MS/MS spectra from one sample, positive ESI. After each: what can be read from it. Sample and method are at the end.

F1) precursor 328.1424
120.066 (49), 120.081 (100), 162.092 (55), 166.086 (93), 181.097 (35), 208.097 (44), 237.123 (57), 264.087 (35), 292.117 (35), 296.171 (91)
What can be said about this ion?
Low-mass fragments fit 120.081 C8H10N+, 120.066 C4H10NO3+. Often a marker: 120.081 (phenylalanine immonium); isomers are possible. No formula scored well. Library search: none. RT 3.4 min.

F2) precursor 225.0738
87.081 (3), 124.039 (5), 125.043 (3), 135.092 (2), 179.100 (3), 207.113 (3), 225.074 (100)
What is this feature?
Ion formula probably C9H14NaO5+. Another ion of the same compound would help confirm this. RT 3.4 min.

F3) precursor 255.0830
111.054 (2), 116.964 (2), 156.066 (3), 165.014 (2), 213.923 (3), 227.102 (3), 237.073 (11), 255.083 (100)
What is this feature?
Losses from the precursor: H2O to 237.073. No formula scored well. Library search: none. RT 3.5 min.

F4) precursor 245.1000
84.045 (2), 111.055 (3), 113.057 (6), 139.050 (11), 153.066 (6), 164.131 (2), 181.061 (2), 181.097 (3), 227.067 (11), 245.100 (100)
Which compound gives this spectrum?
Losses from the precursor: C5H8O4 to 113.057. Low-mass fragments fit 139.050 C6H7N2O2+, 111.055 C5H7N2O+, 84.045 C4H6NO+. Often a marker: 84.045 (glutamate or glutamine fragment); isomers are possible. No formula scored well. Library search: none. RT 3.5 min.

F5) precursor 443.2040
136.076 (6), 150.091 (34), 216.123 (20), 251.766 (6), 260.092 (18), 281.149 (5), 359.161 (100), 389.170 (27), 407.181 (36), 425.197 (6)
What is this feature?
Ion formula probably C20H31N2O9+. Confidence 0.53. RT 3.6 min.
Peak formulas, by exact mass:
- m/z 136.076 C8H10NO+
- m/z 150.091 C9H12NO+
- m/z 216.123 C10H18NO4+
- m/z 281.149 C14H21N2O4+ (loss of C6H10O5)
- m/z 359.161 C19H23N2O5+ (loss of CH8O4)
- m/z 389.170 C20H25N2O6+ (loss of 3 H2O)
- m/z 407.181 C20H27N2O7+ (loss of 2 H2O)

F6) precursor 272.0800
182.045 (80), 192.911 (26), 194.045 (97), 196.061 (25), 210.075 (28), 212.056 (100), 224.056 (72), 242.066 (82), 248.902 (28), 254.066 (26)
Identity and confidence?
Likely metal adduct ion. Confidence 0.62. RT 3.7 min.

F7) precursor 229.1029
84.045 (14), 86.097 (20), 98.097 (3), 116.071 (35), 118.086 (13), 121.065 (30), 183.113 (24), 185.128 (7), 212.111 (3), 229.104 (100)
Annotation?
No formula scored well. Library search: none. RT 3.7 min.

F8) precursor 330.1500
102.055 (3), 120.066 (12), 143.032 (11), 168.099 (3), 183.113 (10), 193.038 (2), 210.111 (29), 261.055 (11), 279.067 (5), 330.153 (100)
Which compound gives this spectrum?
Low-mass fragments fit 120.066 C4H10NO3+, 102.055 C4H8NO2+. No formula scored well. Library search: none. RT 3.8 min.

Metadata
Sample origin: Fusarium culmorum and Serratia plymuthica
Mass spectrometer: Q-Exactive
Preparation in this study: Extracts from PDA agar plates; untargeted LC-MS/MS on a Q-Exactive.
Treatment: co-culture interaction zone
Medium: PDA agar
Study: Fusarium - Serratia Interaction
Tags: Fusarium, Serratia, Microbial Interaction, Non-targted Metabolomics
Accession: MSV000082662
